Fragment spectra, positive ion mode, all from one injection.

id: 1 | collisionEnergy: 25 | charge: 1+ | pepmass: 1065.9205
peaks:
81.0703,"14" [C6H9+]
83.0859,"7" [C6H11+]
93.0702,"13" [C7H9+]
95.0858,"34" [C7H11+]
105.0700,"6" [C8H9+]
107.0857,"21" [C8H11+]
109.1013,"17" [C8H13+]
119.0855,"17" [C9H11+]
121.1012,"50" [C9H13+]
123.1168,"12" [C9H15+]
133.1010,"14" [C10H13+]
135.1166,"12" [C10H15+]
137.1322,"18" [C10H17+]
145.1009,"16" [C11H13+]
147.1166,"10" [C11H15+]
149.1322,"9" [C11H17+]
159.1162,"7" [C12H15+]
165.1269,"8" [C11H17O+]
171.1165,"10" [C13H15+]
173.1322,"7" [C13H17+]
175.1477,"9" [C13H19+]
177.1634,"100" [C13H21+]
178.1667,"20"
185.1320,"7" [C14H17+]
189.1635,"9" [C14H21+]
191.1426,"9" [C13H19O+]
199.1477,"7" [C15H19+]
203.1790,"10" [C15H23+]
205.1584,"13" [C14H21O+]
211.1475,"7"
267.2102,"8"
269.2255,"9"
285.2209,"16" [C20H29O+]
792.6717,"7"
809.6794,"12" [C51H94KO4+]
1065.9231,"25" [C67H126KO6+ (precursor)]
Assignment: Ion formula probably C67H126KO6+. tR 17.7 min.

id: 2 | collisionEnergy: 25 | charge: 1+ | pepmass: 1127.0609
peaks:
79.0547,"12" [C6H7+]
81.0703,"100" [C6H9+]
83.0859,"13" [C6H11+]
91.0546,"6" [C7H7+]
93.0702,"23" [C7H9+]
95.0858,"78" [C7H11+]
97.1014,"12" [C7H13+]
99.0807,"4" [C6H11O+]
105.0701,"12" [C8H9+]
107.0857,"35" [C8H11+]
109.1013,"63" [C8H13+]
111.1168,"9" [C8H15+]
119.0856,"17" [C9H11+]
121.1012,"50" [C9H13+]
123.1168,"42" [C9H15+]
133.1011,"12" [C10H13+]
135.1166,"34" [C10H15+]
137.1322,"20" [C10H17+]
145.1008,"5" [C11H13+]
147.1166,"17" [C11H15+]
149.1323,"42" [C11H17+]
151.1478,"5" [C11H19+]
159.1165,"8" [C12H15+]
161.1322,"20" [C12H17+]
163.1478,"26" [C12H19+]
165.1273,"5" [C11H17O+]
173.1323,"6" [C13H17+]
175.1479,"13" [C13H19+]
177.1634,"14" [C13H21+]
187.1482,"5" [C14H19+]
189.1635,"15" [C14H21+]
191.1789,"11" [C14H23+]
201.1632,"4"
203.1794,"11" [C15H23+]
215.1785,"4"
217.1943,"9"
Assignment: Ion formula probably C80H136NO+. Estimated probability 0.62. tR 17.7 min.
Ranked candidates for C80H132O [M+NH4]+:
  29% Dolichol-16, CC(C)=CCCC(C)=CCCC(C)=CCCC(C)=CCCC(C)=CCCC(C)=CCCC(C)=CCCC(C)=CCCC(C)=CCCC(C)=CCCC(C)=CCCC(C)=CCCC(C)=CCCC(C)=CCCC(C)=CCCC(C)CCO
  71% something else

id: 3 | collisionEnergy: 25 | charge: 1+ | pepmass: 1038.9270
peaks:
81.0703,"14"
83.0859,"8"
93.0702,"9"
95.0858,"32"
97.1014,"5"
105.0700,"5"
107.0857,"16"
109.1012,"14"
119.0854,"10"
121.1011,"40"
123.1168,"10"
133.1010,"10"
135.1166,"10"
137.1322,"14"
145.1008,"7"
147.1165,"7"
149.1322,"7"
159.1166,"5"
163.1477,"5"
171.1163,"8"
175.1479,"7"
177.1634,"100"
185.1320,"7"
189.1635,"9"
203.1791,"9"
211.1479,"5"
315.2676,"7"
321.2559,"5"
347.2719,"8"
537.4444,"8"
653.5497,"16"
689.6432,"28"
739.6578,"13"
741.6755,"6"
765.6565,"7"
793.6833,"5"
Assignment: Ion formula probably C67H122NO6+. tR 17.7 min.

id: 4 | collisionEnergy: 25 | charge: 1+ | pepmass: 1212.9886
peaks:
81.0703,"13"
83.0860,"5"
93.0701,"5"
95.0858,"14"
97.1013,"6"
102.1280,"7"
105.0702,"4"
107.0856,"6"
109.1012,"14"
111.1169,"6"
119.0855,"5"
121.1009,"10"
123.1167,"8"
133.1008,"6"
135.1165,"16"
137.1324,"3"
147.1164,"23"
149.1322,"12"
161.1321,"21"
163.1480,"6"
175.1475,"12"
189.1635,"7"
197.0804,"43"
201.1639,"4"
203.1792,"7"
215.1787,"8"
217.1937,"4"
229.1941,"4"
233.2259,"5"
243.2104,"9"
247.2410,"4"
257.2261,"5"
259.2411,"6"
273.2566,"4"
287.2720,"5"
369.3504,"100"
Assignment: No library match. No confident formula. By mass alone: 163.1480 C12H19+, 161.1321 C12H17+, 149.1322 C11H17+, 147.1164 C11H15+, 135.1165 C10H15+, 133.1008 C10H13+, 123.1167 C9H15+, 121.1009 C9H13+, 119.0855 C9H11+, 111.1169 C8H15+, 109.1012 C8H13+, 107.0856 C8H11+, 102.1280 C6H16N+, 97.1013 C7H13+, 95.0858 C7H11+, 83.0860 C6H11+, 81.0703 C6H9+. tR 17.7 min.

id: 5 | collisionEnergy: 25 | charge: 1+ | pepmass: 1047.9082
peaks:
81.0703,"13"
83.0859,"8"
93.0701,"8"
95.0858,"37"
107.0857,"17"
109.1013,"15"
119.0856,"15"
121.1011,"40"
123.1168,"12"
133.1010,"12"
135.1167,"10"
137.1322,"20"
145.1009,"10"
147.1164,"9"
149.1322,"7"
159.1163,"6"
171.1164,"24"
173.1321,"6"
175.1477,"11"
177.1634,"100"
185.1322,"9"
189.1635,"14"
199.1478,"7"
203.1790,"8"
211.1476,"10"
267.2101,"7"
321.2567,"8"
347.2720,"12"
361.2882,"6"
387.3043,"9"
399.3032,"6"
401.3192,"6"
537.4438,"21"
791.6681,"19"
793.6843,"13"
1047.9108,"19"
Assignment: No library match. No confident formula. By mass alone: 173.1321 C13H17+, 171.1164 C13H15+, 149.1322 C11H17+, 147.1164 C11H15+, 145.1009 C11H13+, 137.1322 C10H17+, 135.1167 C10H15+, 133.1010 C10H13+, 123.1168 C9H15+, 121.1011 C9H13+, 119.0856 C9H11+, 109.1013 C8H13+, 107.0857 C8H11+, 95.0858 C7H11+, 93.0701 C7H9+, 83.0859 C6H11+, 81.0703 C6H9+. tR 17.7 min.

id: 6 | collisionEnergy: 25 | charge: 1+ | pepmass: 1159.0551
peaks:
81.0703,"18" [C6H9+]
83.0860,"14" [C6H11+]
85.1015,"7" [C6H13+]
88.1124,"4"
95.0858,"24" [C7H11+]
97.1014,"15" [C7H13+]
109.1013,"17" [C8H13+]
111.1169,"7" [C8H15+]
121.1012,"9" [C9H13+]
123.1166,"12" [C9H15+]
135.1167,"9" [C10H15+]
137.1323,"5" [C10H17+]
149.1322,"7" [C11H17+]
151.1476,"3"
239.2364,"11" [C16H31O+]
247.2412,"5"
265.2520,"14" [C18H33O+]
267.2682,"4" [C18H35O+]
287.2208,"7"
325.2367,"7" [C19H33O4+]
501.4651,"11"
519.4758,"16"
575.5020,"20"
577.5178,"33"
589.4812,"8"
601.5157,"4"
603.5337,"75"
605.5493,"86"
607.4850,"3"
631.5656,"20"
831.7432,"13" [C53H99O6+]
857.7575,"64" [C55H101O6+]
859.7728,"100" [C55H103O6+]
861.7872,"6"
873.7523,"13" [C55H101O7+]
885.7888,"28" [C57H105O6+]
Assignment: Likely formula C73H136O8 ([M+NH4]+, ion C73H140NO8+). Estimated probability 0.92. tR 17.7 min.
Ranked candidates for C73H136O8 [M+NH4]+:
  6% CCCCCCCCC=CCCCCCCCC(=O)OCC(COC(=O)CCCCCCCCCCCCCCC)OC(=O)CCCCCCCCCCC(CCCCCC)OC(=O)CCCCCCCC=CCCCCCCCC
  6% CCCCCCCCC=CCCCCCCCC(=O)OCC(COC(=O)CCCCCCCCCCCCCCC)OC(=O)CCCCCCCC(CCCCCCCCC)OC(=O)CCCCCCCC=CCCCCCCCC
  6% CCCCCC=CCC=CCCCCCCCC(=O)OCC(COC(=O)CCCCCCCCCCCCCCCCC)OC(=O)CCCCCCCC(CCCCCCCCC)OC(=O)CCCCCCCCCCCCCCC
  4% CCCCCC=CCC=CCCCCCCCC(=O)OCC(COC(=O)CCCCCCCCCCCCCCCCC)OC(=O)CCCCCC(CCCCCCCCCCC)OC(=O)CCCCCCCCCCCCCCC
  78% something else

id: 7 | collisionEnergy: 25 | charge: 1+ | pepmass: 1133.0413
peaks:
81.0703,"19" [C6H9+]
83.0859,"14" [C6H11+]
85.1016,"11" [C6H13+]
88.1125,"6"
95.0858,"25" [C7H11+]
97.1014,"14" [C7H13+]
109.1014,"19" [C8H13+]
111.1170,"7" [C8H15+]
121.1013,"6" [C9H13+]
123.1168,"10" [C9H15+]
135.1166,"6" [C10H15+]
137.1321,"6" [C10H17+]
149.1324,"4"
237.2209,"4"
239.2365,"23" [C16H31O+]
247.2425,"3"
255.2309,"4"
265.2520,"11" [C18H33O+]
267.2675,"5"
287.2207,"6"
301.2236,"3"
325.2357,"5"
501.4659,"5" [C34H61O2+]
519.4767,"7" [C34H63O3+]
549.4865,"7"
551.5032,"7"
575.5021,"12"
577.5178,"100"
579.5332,"37"
603.5349,"5"
605.5495,"86"
805.7273,"5" [C51H97O6+]
831.7428,"61" [C53H99O6+]
833.7573,"60" [C53H101O6+]
847.7325,"5"
859.7736,"74" [C55H103O6+]
Assignment: Ion formula probably C71H138NO8+. Estimated probability 0.55. tR 17.7 min.
Ranked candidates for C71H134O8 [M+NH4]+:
  15% CCCCCCCCC=CCCCCCCCC(=O)OCC(COC(=O)CCCCCCCCCCCCCCC)OC(=O)CCCCCCCCCCC(CCCCCC)OC(=O)CCCCCCCCCCCCCCC
  7% CCCCCCCCC=CCCCCCCCC(=O)OCC(COC(=O)CCCCCCCCCCCCCCCCC)OC(=O)CCCCCCCCC(CCCCCC)OC(=O)CCCCCCCCCCCCCCC
  4% CCCCCCCCC=CCCCCCCCC(=O)OCC(COC(=O)CCCCCCCCCCCCCCC)OC(=O)CCCCCCCC(CCCCCCCCC)OC(=O)CCCCCCCCCCCCCCC
  74% something else

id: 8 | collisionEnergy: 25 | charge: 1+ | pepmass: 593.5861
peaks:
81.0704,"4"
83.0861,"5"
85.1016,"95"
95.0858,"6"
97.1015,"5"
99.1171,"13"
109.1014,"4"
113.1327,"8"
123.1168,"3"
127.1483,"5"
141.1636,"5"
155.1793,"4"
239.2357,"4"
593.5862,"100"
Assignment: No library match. Ranked ion formulas (unconfirmed): C39H77O3+ 0.90. Top candidate: [M+H]+ of C39H76O3. Under C39H77O3+: assigned ions: 155.1793 C11H23+, 141.1636 C10H21+, 127.1483 C9H19+, 113.1327 C8H17+, 109.1014 C8H13+, 99.1171 C7H15+, 97.1015 C7H13+, 95.0858 C7H11+, 85.1016 C6H13+, 83.0861 C6H11+, 81.0704 C6H9+. tR 17.7 min.

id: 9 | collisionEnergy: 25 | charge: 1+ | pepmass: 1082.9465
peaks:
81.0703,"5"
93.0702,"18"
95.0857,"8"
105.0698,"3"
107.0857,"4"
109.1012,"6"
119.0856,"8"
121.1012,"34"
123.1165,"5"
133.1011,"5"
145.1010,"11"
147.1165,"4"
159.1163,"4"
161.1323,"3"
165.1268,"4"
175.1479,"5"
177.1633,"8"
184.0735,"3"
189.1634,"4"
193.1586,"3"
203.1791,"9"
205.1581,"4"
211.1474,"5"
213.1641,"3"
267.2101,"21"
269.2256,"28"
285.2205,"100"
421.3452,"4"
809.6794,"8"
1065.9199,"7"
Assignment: Ion formula probably C67H129KNO6+. Another ion of the same compound would help confirm this. tR 17.7 min.

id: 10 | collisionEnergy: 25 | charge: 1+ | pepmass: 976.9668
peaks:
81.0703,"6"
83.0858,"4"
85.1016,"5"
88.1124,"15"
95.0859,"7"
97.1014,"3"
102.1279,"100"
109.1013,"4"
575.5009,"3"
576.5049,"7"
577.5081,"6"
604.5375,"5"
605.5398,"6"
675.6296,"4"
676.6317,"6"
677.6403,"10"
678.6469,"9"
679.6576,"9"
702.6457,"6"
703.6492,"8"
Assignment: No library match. No confident formula. By mass alone: 102.1279 C6H16N+, 95.0859 C7H11+, 88.1124 C5H14N+, 81.0703 C6H9+. tR 17.7 min.

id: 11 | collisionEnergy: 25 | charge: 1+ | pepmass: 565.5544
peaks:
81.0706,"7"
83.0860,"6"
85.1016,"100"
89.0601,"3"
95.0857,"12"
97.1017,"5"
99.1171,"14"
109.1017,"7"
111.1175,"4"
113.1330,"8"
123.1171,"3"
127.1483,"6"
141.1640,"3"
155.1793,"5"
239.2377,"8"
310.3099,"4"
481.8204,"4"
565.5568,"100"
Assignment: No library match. Ranked ion formulas (unconfirmed): C37H73O3+ 0.88. Top candidate: [M+H]+ of C37H72O3. Under C37H73O3+: fragment formulas: 239.2377 C16H31O+, 155.1793 C11H23+, 127.1483 C9H19+, 113.1330 C8H17+, 109.1017 C8H13+, 99.1171 C7H15+, 97.1017 C7H13+, 95.0857 C7H11+, 85.1016 C6H13+, 83.0860 C6H11+, 81.0706 C6H9+. tR 17.7 min.

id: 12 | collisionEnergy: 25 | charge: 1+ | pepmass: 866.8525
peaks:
85.1016,"26" [C6H13+]
95.0856,"4"
99.1170,"4" [C7H15+]
113.1325,"3"
239.2362,"3"
264.2678,"3"
551.5025,"17"
565.5554,"19" [C37H73O3+]
579.5335,"11"
593.5861,"100" [C39H77O3+]
Assignment: Ion formula probably C55H112NO5+. tR 17.8 min.

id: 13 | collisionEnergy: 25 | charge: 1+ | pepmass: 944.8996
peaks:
81.0704,"10" [C6H9+]
83.0859,"10" [C6H11+]
85.1016,"40" [C6H13+]
88.1124,"25"
93.0701,"3"
95.0858,"11" [C7H11+]
97.1014,"12" [C7H13+]
99.1170,"7" [C7H15+]
109.1012,"8" [C8H13+]
111.1169,"6" [C8H15+]
113.1327,"5" [C8H17+]
121.1012,"4" [C9H13+]
123.1164,"5" [C9H15+]
127.1478,"4"
135.1164,"4"
141.1634,"4"
149.1322,"3"
369.3497,"5"
575.5048,"4"
599.5029,"11"
601.5184,"32"
603.5339,"6" [C39H71O4+]
617.5843,"4"
621.6182,"5" [C41H81O3+]
629.5523,"4"
643.6037,"4"
645.6172,"70" [C43H81O3+]
647.5149,"4"
647.6324,"100" [C43H83O3+]
671.6334,"16" [C45H83O3+]
673.6469,"3"
Assignment: Ion formula probably C61H118NO5+. Estimated probability 0.87. tR 17.8 min.

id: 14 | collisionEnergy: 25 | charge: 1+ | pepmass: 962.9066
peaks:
81.0703,"3"
85.1016,"4" [C6H13+]
88.1124,"12"
95.0857,"5" [C7H11+]
102.1279,"100"
551.5025,"4"
577.5155,"5"
579.5330,"13"
605.5483,"3"
661.6112,"16"
663.6261,"7"
689.6424,"22"
Assignment: Ion formula probably C61H120NO6+. Estimated probability 0.85. tR 17.8 min.

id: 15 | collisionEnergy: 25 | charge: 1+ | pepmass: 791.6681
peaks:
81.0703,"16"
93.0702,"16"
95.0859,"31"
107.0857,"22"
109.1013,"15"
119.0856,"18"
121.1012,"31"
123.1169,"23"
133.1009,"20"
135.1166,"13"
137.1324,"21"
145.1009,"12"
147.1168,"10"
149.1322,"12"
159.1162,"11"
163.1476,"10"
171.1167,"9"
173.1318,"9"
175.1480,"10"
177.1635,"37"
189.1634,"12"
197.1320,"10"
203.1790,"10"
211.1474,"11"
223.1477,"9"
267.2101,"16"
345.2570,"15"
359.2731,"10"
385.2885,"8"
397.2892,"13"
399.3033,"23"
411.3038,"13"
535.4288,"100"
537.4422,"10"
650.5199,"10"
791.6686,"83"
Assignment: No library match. No confident formula. By mass alone: 171.1167 C13H15+, 149.1322 C11H17+, 147.1168 C11H15+, 145.1009 C11H13+, 137.1324 C10H17+, 135.1166 C10H15+, 133.1009 C10H13+, 123.1169 C9H15+, 121.1012 C9H13+, 119.0856 C9H11+, 109.1013 C8H13+, 107.0857 C8H11+, 95.0859 C7H11+, 93.0702 C7H9+, 81.0703 C6H9+. tR 17.8 min.

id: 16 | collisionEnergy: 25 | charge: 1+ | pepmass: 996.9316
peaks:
81.0704,"20" [C6H9+]
83.0860,"33" [C6H11+]
85.1016,"50" [C6H13+]
88.1125,"15" [C5H14N+]
91.0544,"6" [C7H7+]
93.0703,"6" [C7H9+]
95.0859,"26" [C7H11+]
97.1015,"40" [C7H13+]
99.1169,"7" [C7H15+]
102.1280,"9" [C6H16N+]
109.1014,"14" [C8H13+]
111.1171,"22" [C8H15+]
119.0854,"7" [C9H11+]
121.1014,"11" [C9H13+]
123.1170,"11" [C9H15+]
125.1322,"7" [C9H17+]
131.0856,"6" [C10H11+]
135.1169,"10" [C10H15+]
203.1789,"8"
217.1945,"6"
297.2555,"9"
301.2242,"6"
315.2676,"16" [C22H35O+]
391.3909,"6"
613.5577,"14" [C41H73O3+]
627.5332,"20" [C41H71O4+]
647.6330,"100" [C43H83O3+]
650.6480,"8" [C42H84NO3+]
651.6543,"11"
655.5577,"7"
673.6475,"16"
695.6343,"8" [C47H83O3+]
697.6487,"14" [C47H85O3+]
699.6614,"12"
723.6644,"38" [C49H87O3+]
737.6437,"8"
Assignment: Ion formula probably C65H122NO5+. Another ion of the same compound would help confirm this. Estimated probability 0.90. tR 17.8 min.

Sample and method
Organism or sample type: Mus musculus
Acquired on: Thermo Q Exactive Plus Orbitrap
Method: positive mode, reversed phase C18
Treatment: 24 h fasting then N-acetylcysteine
Genotype: wild type
Material: liver
Time: 3 h NAC
This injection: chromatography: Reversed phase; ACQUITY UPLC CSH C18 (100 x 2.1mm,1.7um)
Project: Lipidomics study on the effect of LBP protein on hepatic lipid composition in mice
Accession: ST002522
